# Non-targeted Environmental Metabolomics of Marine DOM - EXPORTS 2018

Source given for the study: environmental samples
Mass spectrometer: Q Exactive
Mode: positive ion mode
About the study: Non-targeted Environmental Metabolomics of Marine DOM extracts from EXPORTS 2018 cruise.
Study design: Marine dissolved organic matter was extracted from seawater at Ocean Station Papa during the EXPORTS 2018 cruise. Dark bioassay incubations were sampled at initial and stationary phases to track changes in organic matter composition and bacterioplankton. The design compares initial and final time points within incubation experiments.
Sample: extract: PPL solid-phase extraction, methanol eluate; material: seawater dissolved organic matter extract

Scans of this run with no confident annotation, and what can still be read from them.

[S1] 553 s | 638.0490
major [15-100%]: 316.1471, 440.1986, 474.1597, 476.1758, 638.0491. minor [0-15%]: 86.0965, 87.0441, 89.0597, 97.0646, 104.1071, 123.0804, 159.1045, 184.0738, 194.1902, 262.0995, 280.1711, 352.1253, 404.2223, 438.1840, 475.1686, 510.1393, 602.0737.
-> Precursor loses HCl to 602.0737. Low-mass fragments fit 104.1071 C5H14NO+, 97.0646 C6H9O+, 89.0597 C4H9O2+, 87.0441 C4H7O2+. No confident formula. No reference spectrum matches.

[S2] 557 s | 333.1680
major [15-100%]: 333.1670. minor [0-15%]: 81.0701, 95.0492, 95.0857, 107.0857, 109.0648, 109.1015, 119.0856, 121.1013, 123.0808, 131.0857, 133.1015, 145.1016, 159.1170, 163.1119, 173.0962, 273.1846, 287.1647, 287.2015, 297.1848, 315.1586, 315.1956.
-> C17H26NaO5+; most likely C17H26O5 as [M+Na]+. No structure assigned. Another ion of the same compound would help confirm this. (p = 0.74).
Fragment ions: 333.1670 C17H26NaO5+ (precursor); 173.0962 C12H13O+ (loss of C5H13NaO4); 163.1119 C11H15O+ (loss of C6H11NaO4); 159.1170 C12H15+ (loss of C5H11NaO5); 145.1016 C11H13+ (loss of C6H13NaO5); 133.1015 C10H13+; 131.0857 C10H11+; 121.1013 C9H13+; 119.0856 C9H11+; 109.1015 C8H13+; 109.0648 C7H9O+; 107.0857 C8H11+; 95.0857 C7H11+; 95.0492 C6H7O+; 81.0701 C6H9+

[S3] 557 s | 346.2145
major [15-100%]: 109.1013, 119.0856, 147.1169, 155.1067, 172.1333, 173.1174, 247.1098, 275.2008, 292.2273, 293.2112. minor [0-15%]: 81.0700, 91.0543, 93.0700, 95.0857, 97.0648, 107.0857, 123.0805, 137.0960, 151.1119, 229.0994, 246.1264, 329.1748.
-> Low-mass fragments fit 173.1174 C9H17O3+, 172.1333 C9H18NO2+, 155.1067 C9H15O2+, 151.1119 C10H15O+, 147.1169 C11H15+, 137.0960 C9H13O+, 119.0856 C9H11+, 109.1013 C8H13+, 107.0857 C8H11+, 97.0648 C6H9O+, 95.0857 C7H11+, 93.0700 C7H9+, 91.0543 C7H7+, 81.0700 C6H9+. Formula candidates: C17H33NO4P+ 0.09. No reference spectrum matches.

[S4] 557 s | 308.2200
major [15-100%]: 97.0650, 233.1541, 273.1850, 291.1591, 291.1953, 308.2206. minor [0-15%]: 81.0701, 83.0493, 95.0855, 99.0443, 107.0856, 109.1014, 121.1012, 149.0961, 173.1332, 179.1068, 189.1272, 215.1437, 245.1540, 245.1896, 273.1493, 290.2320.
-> Tentative composition C18H30NO3+. (p = 0.75).
Fragment ions: 308.2206 C18H30NO3+ (precursor); 291.1953 C18H27O3+ (loss of NH3); 273.1850 C18H25O2+ (loss of H2O + NH3); 245.1896 C17H25O+ (loss of CH5NO2); 245.1540 C16H21O2+ (loss of C2H9NO); 233.1541 C15H21O2+ (loss of C3H9NO); 215.1437 C15H19O+ (loss of C3H11NO2); 189.1272 C13H17O+ (loss of C5H13NO2); 179.1068 C11H15O2+ (loss of C7H15NO); 173.1332 C13H17+ (loss of C5H13NO3); 149.0961 C10H13O+ (loss of C8H17NO2); 121.1012 C9H13+ (loss of C9H17NO3); 109.1014 C8H13+ (loss of C10H17NO3); 107.0856 C8H11+; 99.0443 C5H7O2+; 97.0650 C6H9O+; 95.0855 C7H11+; 83.0493 C5H7O+; 81.0701 C6H9+

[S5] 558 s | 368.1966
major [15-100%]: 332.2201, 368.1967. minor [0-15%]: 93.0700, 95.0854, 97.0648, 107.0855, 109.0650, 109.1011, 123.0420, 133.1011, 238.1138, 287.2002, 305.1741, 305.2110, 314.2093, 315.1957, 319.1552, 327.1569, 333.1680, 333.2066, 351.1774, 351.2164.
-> Tentative composition C18H32ClNNaO3+. (p = 0.66).
Fragment ions: 368.1967 C18H32ClNNaO3+ (precursor); 332.2201 C18H31NNaO3+ (loss of HCl); 123.0420 C5H8NaO2+; 95.0854 C7H11+

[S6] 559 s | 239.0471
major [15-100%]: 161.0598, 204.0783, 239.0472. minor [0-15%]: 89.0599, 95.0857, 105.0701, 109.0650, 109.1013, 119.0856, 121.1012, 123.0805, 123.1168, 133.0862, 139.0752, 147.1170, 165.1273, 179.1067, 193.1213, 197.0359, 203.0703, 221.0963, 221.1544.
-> Tentative composition C12H12ClO3+. (p = 0.67).
Fragment ions: 239.0472 C12H12ClO3+ (precursor); 204.0783 C12H12O3+•; 203.0703 C12H11O3+ (loss of HCl); 197.0359 C10H10ClO2+ (loss of C2H2O); 161.0598 C10H9O2+ (loss of C2H3ClO); 139.0752 C8H11O2+ (loss of C4HClO); 119.0856 C9H11+ (loss of C3HClO3); 109.0650 C7H9O+ (loss of C5H3ClO2); 105.0701 C8H9+ (loss of C4H3ClO3)

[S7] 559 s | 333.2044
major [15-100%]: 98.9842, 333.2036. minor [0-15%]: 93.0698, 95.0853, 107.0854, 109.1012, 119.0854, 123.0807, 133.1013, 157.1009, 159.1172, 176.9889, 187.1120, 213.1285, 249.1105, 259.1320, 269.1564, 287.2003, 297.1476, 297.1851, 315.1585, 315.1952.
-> Precursor loses H2O to 315.1952. Low-mass fragments fit 159.1172 C12H15+, 157.1009 C12H13+, 133.1013 C10H13+, 119.0854 C9H11+, 109.1012 C8H13+, 107.0854 C8H11+, 95.0853 C7H11+, 93.0698 C7H9+. No confident formula. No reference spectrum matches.

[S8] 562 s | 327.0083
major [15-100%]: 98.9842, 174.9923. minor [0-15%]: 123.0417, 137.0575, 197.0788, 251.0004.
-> Tentative composition C9H19Cl3O4P+. (p = 0.80).
Chance of each structure for C9H18Cl3O4P [M+H]+: 38% Tris(2-chloropropyl) phosphate, CC(Cl)COP(=O)(OCC(C)Cl)OCC(C)Cl; 17% Tris(1-chloro-2-propyl)phosphate, CC(CCl)OP(=O)(OC(C)CCl)OC(C)CCl; 6% bis(1-chloropropan-2-yl) 2-chloropropyl phosphate, CC(Cl)COP(=O)(OC(C)CCl)OC(C)CCl; 4% 1-chloropropan-2-yl bis(2-chloropropyl) phosphate, CC(Cl)COP(=O)(OCC(C)Cl)OC(C)CCl; 4% Tris(3-chloropropyl) phosphate, O=P(OCCCCl)(OCCCCl)OCCCCl; 31% not listed

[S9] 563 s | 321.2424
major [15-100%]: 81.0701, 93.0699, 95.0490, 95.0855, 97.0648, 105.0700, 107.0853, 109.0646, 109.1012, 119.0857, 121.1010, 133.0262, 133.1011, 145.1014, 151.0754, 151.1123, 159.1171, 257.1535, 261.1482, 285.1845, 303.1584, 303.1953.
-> C20H33O3+; most likely C20H32O3 as [M+H]+. No structure assigned. (p = 0.87).
Fragment ions: 159.1171 C12H15+ (loss of C8H18O3); 151.1123 C10H15O+ (loss of C10H18O2); 151.0754 C9H11O2+ (loss of C11H22O); 145.1014 C11H13+ (loss of C9H20O3); 133.1011 C10H13+ (loss of C10H20O3); 121.1010 C9H13+; 119.0857 C9H11+; 109.1012 C8H13+; 109.0646 C7H9O+; 107.0853 C8H11+; 105.0700 C8H9+; 97.0648 C6H9O+; 95.0855 C7H11+; 95.0490 C6H7O+; 93.0699 C7H9+; 81.0701 C6H9+

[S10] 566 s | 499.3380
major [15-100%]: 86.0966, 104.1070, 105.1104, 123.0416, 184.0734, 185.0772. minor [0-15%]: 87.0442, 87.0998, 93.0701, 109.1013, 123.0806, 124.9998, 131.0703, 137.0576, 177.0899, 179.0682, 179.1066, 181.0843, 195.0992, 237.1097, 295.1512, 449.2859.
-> Low-mass fragments fit 131.0703 C6H11O3+, 104.1070 C5H14NO+, 87.0442 C4H7O2+, 86.0966 C5H12N+. No confident formula. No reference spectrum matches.

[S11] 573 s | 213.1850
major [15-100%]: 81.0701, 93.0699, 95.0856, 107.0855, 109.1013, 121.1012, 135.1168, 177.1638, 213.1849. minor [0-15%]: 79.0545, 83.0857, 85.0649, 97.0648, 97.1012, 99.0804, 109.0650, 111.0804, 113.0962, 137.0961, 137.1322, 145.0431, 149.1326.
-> C13H25O2+; most likely C13H24O2 as [M+H]+. No structure assigned. (p = 0.87).
Fragment ions: 213.1849 C13H25O2+ (precursor); 177.1638 C13H21+ (loss of 2 H2O); 149.1326 C11H17+ (loss of C2H8O2); 137.1322 C10H17+ (loss of C3H8O2); 135.1168 C10H15+ (loss of C3H10O2); 113.0962 C7H13O+ (loss of C6H12O); 111.0804 C7H11O+ (loss of C6H14O); 109.1013 C8H13+ (loss of C5H12O2); 109.0650 C7H9O+ (loss of C6H16O); 107.0855 C8H11+ (loss of C5H14O2); 99.0804 C6H11O+ (loss of C7H14O); 97.1012 C7H13+ (loss of C6H12O2); 97.0648 C6H9O+ (loss of C7H16O); 95.0856 C7H11+ (loss of C6H14O2); 93.0699 C7H9+ (loss of C6H16O2); 85.0649 C5H9O+ (loss of C8H16O); 83.0857 C6H11+ (loss of C7H14O2); 81.0701 C6H9+ (loss of C7H16O2); 79.0545 C6H7+ (loss of C7H18O2)

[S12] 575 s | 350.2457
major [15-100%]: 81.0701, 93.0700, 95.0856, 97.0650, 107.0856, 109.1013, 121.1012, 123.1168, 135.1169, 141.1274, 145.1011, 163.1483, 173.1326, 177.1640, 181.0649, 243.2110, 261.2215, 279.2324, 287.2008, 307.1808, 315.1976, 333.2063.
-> Low-mass fragments fit 173.1326 C13H17+, 163.1483 C12H19+, 145.1011 C11H13+, 141.1274 C9H17O+, 135.1169 C10H15+, 123.1168 C9H15+, 121.1012 C9H13+, 109.1013 C8H13+, 107.0856 C8H11+, 97.0650 C6H9O+, 95.0856 C7H11+, 93.0700 C7H9+, 81.0701 C6H9+. No confident formula. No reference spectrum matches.

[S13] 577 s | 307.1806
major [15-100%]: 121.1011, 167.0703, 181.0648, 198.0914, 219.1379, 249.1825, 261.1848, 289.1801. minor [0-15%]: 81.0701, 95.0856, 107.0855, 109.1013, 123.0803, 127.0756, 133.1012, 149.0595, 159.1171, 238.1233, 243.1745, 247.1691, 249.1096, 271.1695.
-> Low-mass fragments fit 159.1171 C12H15+, 133.1012 C10H13+, 121.1011 C9H13+, 109.1013 C8H13+, 107.0855 C8H11+, 95.0856 C7H11+, 81.0701 C6H9+. No confident formula. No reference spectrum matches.

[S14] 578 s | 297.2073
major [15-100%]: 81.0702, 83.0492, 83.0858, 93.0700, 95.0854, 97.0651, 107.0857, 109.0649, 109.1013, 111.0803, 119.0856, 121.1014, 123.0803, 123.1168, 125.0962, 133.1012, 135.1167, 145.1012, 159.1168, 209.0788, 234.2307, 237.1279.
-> Formula candidates: C17H29O4+ 0.77. If C17H29O4+: assigned ions: 159.1168 C12H15+, 145.1012 C11H13+, 135.1167 C10H15+, 133.1012 C10H13+, 125.0962 C8H13O+, 123.1168 C9H15+, 121.1014 C9H13+, 119.0856 C9H11+, 111.0803 C7H11O+, 109.1013 C8H13+, 109.0649 C7H9O+, 107.0857 C8H11+, 97.0651 C6H9O+, 95.0854 C7H11+, 93.0700 C7H9+, 83.0858 C6H11+, 83.0492 C5H7O+, 81.0702 C6H9+. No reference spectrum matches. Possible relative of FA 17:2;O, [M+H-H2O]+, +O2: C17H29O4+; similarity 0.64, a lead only.

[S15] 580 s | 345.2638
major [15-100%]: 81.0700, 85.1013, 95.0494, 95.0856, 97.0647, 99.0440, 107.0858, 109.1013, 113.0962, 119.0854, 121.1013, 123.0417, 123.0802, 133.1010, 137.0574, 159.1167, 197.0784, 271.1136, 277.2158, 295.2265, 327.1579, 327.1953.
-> C19H37O5+; most likely C19H36O5 as [M+H]+. No structure assigned. (p = 0.84).
Fragment ions: 295.2265 C18H31O3+ (loss of CH6O2); 277.2158 C18H29O2+ (loss of CH8O3); 159.1167 C12H15+ (loss of C7H22O5); 133.1010 C10H13+; 121.1013 C9H13+; 119.0854 C9H11+; 113.0962 C7H13O+; 109.1013 C8H13+; 107.0858 C8H11+; 99.0440 C5H7O2+; 97.0647 C6H9O+; 95.0856 C7H11+; 95.0494 C6H7O+; 85.1013 C6H13+; 81.0700 C6H9+

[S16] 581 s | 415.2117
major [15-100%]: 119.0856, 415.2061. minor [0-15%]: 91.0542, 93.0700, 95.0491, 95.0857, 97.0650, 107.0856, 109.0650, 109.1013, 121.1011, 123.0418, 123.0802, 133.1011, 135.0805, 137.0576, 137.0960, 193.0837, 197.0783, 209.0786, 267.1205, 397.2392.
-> C24H31O6+; most likely C24H30O6 as [M+H]+. No structure assigned. (p = 0.82).
Fragment ions: 135.0805 C9H11O+; 119.0856 C9H11+; 107.0856 C8H11+; 97.0650 C6H9O+; 91.0542 C7H7+
Chance of each structure for C24H30O6 [M+H]+: 31% Eplerenone, COC(=O)C1C=C2CC(=O)CCC2(C)C23OC2CC2(C)C(CCC24CCC(=O)O4)C13; 3% Dimethyldibenzylidene sorbitol, Cc1ccc(C2OC3COC(c4ccc(C)c(C)c4)OC3C(C(O)CO)O2)cc1C; 66% not listed

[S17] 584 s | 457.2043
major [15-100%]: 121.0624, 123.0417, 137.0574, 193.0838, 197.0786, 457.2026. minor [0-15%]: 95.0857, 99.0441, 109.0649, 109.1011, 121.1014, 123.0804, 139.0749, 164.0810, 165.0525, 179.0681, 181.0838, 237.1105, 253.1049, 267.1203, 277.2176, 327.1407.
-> C20H34NaO10+; most likely C20H34O10 as [M+Na]+. No structure assigned. (p = 0.86).
Fragment ions: 457.2026 C20H34NaO10+ (precursor); 327.1407 C14H24NaO7+ (loss of C6H10O3); 267.1203 C12H20NaO5+ (loss of C8H14O5); 253.1049 C11H18NaO5+; 237.1105 C11H18NaO4+; 197.0786 C8H14NaO4+; 193.0838 C9H14NaO3+; 181.0838 C8H14NaO3+; 179.0681 C8H12NaO3+; 165.0525 C7H10NaO3+; 139.0749 C8H11O2+; 137.0574 C6H10NaO2+; 123.0417 C5H8NaO2+; 121.1014 C9H13+; 121.0624 C6H10NaO+; 109.1011 C8H13+; 109.0649 C7H9O+; 99.0441 C5H7O2+; 95.0857 C7H11+

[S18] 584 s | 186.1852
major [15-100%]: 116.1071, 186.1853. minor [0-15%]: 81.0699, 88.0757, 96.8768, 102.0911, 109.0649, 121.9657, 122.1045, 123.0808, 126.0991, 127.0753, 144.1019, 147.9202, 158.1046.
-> C11H24NO+; most likely C11H23NO as [M+H]+. No structure assigned. This scan alone may not settle the call. (p = 0.92).
Fragment ions: 186.1853 C11H24NO+ (precursor); 116.1071 C6H14NO+ (loss of C5H10); 102.0911 C5H12NO+ (loss of C6H12); 88.0757 C4H10NO+ (loss of C7H14); 81.0699 C6H9+ (loss of C5H15NO)

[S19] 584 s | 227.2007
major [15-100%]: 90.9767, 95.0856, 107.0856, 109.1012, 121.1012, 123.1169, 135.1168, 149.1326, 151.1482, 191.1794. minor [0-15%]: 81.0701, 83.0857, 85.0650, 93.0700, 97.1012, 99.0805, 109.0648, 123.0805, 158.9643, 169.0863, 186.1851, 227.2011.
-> C14H27O2+; most likely C14H26O2 as [M+H]+. No structure assigned. (p = 0.96).
Fragment ions: 227.2011 C14H27O2+ (precursor); 191.1794 C14H23+ (loss of 2 H2O); 151.1482 C11H19+ (loss of C3H8O2); 149.1326 C11H17+ (loss of C3H10O2); 123.1169 C9H15+ (loss of C5H12O2); 121.1012 C9H13+ (loss of C5H14O2); 109.1012 C8H13+ (loss of C6H14O2); 109.0648 C7H9O+ (loss of C7H18O); 107.0856 C8H11+ (loss of C6H16O2); 99.0805 C6H11O+ (loss of C8H16O); 97.1012 C7H13+ (loss of C7H14O2); 95.0856 C7H11+ (loss of C7H16O2); 93.0700 C7H9+ (loss of C7H18O2); 85.0650 C5H9O+ (loss of C9H18O); 83.0857 C6H11+ (loss of C8H16O2); 81.0701 C6H9+ (loss of C8H18O2)

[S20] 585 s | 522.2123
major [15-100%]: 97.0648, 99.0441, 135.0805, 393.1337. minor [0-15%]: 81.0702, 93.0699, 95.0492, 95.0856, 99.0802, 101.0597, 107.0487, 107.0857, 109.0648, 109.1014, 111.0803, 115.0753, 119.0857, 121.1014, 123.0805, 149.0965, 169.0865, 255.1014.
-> Formula candidates: C29H32NO8+ 0.83. If C29H32NO8+: fragment formulas: 393.1337 C23H21O6+, 255.1014 C16H15O3+, 169.0865 C9H13O3+, 149.0965 C10H13O+, 135.0805 C9H11O+, 121.1014 C9H13+, 119.0857 C9H11+, 115.0753 C6H11O2+, 111.0803 C7H11O+, 109.1014 C8H13+, 109.0648 C7H9O+, 107.0857 C8H11+, 107.0487 C7H7O+, 101.0597 C5H9O2+, 99.0802 C6H11O+, 99.0441 C5H7O2+, 97.0648 C6H9O+, 95.0856 C7H11+, 95.0492 C6H7O+, 93.0699 C7H9+, 81.0702 C6H9+. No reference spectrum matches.

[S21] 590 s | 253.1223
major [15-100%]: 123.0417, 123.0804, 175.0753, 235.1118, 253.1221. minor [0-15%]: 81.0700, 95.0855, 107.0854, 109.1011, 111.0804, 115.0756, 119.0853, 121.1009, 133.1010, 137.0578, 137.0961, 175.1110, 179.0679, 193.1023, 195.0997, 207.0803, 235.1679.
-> C17H17O2+; most likely C17H16O2 as [M+H]+. No structure assigned. (p = 0.86).
Fragment ions: 253.1221 C17H17O2+ (precursor); 235.1118 C17H15O+ (loss of H2O); 207.0803 C15H11O+ (loss of C2H6O); 193.1023 C15H13+ (loss of C2H4O2); 175.0753 C11H11O2+ (loss of C6H6); 137.0961 C9H13O+ (loss of C8H4O); 133.1010 C10H13+ (loss of C7H4O2); 121.1009 C9H13+ (loss of C8H4O2); 119.0853 C9H11+ (loss of C8H6O2); 115.0756 C6H11O2+ (loss of C11H6); 111.0804 C7H11O+ (loss of C10H6O); 107.0854 C8H11+ (loss of C9H6O2); 95.0855 C7H11+ (loss of C10H6O2); 81.0700 C6H9+ (loss of C11H8O2)

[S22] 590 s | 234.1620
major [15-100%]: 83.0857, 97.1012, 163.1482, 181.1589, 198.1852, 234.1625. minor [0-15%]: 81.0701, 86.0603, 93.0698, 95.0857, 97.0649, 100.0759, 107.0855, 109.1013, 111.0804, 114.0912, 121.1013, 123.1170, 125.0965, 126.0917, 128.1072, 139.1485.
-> Tentatively 12-chlorododecanamide, NC(=O)CCCCCCCCCCCCl or a related isomer (C12H24ClNO, [M+H]+). (p = 0.67).
Fragment ions: 234.1625 C12H25ClNO+ (precursor); 198.1852 C12H24NO+ (loss of HCl); 139.1485 C10H19+ (loss of C2H6ClNO); 128.1072 C7H14NO+ (loss of C5H11Cl); 125.0965 C8H13O+ (loss of C4H12ClN); 123.1170 C9H15+ (loss of C3H10ClNO); 121.1013 C9H13+ (loss of C3H12ClNO); 114.0912 C6H12NO+ (loss of C6H13Cl); 111.0804 C7H11O+ (loss of C5H14ClN); 109.1013 C8H13+ (loss of C4H12ClNO); 107.0855 C8H11+ (loss of C4H14ClNO); 100.0759 C5H10NO+ (loss of C7H15Cl); 97.1012 C7H13+ (loss of C5H12ClNO); 97.0649 C6H9O+ (loss of C6H16ClN); 95.0857 C7H11+ (loss of C5H14ClNO); 93.0698 C7H9+ (loss of C5H16ClNO); 86.0603 C4H8NO+ (loss of C8H17Cl); 83.0857 C6H11+ (loss of C6H14ClNO); 81.0701 C6H9+ (loss of C6H16ClNO)
Chance of each structure for C12H24ClNO [M+H]+: 67% 12-chlorododecanamide, NC(=O)CCCCCCCCCCCCl; 33% not listed
